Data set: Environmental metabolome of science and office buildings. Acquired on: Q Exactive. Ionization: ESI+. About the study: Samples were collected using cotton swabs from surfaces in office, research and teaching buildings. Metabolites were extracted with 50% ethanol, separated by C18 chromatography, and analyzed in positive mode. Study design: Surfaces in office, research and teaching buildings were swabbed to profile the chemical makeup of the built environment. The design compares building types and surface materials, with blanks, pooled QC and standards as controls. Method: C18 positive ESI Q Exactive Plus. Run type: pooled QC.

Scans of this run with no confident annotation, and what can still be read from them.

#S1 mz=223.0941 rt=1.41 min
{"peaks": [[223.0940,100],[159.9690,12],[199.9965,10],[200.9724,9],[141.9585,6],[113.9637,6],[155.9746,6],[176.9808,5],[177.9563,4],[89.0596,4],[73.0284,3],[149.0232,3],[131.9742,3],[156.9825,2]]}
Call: Tentative composition C10H16NaO4+.

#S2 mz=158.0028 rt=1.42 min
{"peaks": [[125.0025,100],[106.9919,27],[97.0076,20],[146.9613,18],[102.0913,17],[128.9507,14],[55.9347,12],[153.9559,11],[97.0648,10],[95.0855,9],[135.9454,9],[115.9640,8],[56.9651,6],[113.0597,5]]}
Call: Not annotated.

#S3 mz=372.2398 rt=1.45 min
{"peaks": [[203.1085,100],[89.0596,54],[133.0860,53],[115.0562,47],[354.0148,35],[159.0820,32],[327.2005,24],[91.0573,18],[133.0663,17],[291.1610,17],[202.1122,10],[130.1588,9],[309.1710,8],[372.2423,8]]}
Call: Low-mass fragments fit 133.0860 C6H13O3+, 130.1588 C8H20N+, 89.0596 C4H9O2+. Commonly read as 133.0860 (polyethylene glycol unit), 89.0596 (polyethylene glycol unit), though other structures fit.

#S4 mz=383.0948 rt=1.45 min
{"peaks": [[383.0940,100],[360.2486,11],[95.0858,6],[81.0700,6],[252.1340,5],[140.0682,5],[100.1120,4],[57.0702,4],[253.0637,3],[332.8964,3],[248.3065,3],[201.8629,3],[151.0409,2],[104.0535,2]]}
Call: Tentative composition C15H20NaO10+. This scan alone may not settle the call.

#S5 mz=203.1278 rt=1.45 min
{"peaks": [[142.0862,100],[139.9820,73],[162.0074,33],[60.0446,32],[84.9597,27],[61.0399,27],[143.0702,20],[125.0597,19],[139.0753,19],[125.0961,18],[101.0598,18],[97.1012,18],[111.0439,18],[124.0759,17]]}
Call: Ion C10H19O4+, likely [M+H]+ of C10H18O4; structure open.

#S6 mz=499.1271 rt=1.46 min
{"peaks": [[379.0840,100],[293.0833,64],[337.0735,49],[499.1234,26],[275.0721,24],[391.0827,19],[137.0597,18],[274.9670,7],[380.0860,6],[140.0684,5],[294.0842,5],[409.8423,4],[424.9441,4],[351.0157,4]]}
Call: Losses from the precursor: C6H10O5 to 337.0735. Low-mass fragments fit 137.0597 C8H9O2+.

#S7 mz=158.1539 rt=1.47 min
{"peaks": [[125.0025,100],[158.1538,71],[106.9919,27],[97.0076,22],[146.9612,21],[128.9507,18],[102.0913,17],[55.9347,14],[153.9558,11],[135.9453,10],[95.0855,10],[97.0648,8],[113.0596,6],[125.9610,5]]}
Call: Tentative composition C9H20NO+. Some main peaks are unassigned, so the spectrum may be mixed.

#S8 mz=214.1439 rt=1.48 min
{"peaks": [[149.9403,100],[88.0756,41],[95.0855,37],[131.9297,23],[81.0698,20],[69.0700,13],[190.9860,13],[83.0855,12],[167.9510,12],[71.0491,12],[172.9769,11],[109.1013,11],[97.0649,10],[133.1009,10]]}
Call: Composition C11H20NO3+; not identified further.
